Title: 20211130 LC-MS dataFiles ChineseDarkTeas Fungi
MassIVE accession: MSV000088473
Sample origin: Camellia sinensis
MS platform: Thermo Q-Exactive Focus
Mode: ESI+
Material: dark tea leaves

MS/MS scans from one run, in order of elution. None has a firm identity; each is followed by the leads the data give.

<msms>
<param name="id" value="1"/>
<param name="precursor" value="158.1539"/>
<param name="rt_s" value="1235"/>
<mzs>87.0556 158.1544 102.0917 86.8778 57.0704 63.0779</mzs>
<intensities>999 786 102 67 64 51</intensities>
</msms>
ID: Mass differences fit C4H8 to 102.0917. Likely formula C9H19NO ([M+H]+, ion C9H20NO+).

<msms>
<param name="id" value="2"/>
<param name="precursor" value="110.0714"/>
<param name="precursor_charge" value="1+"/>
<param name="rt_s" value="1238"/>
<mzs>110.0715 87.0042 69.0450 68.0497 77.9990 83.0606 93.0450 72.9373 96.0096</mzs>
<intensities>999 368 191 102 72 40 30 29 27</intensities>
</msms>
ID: Mass differences fit HCN to 83.0606. Fragments: 69.0450 C3H5N2+, 68.0497 C4H6N+. Ion formula probably C5H8N3+.

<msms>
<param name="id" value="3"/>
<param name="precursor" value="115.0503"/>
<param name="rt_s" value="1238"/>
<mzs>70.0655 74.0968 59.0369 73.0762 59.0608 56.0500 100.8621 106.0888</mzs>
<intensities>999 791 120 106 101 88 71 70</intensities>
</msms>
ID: Fragments: 59.0608 C2H7N2+, 56.0500 C3H6N+. Ion formula C4H7N2O2+; adduct and structure open.
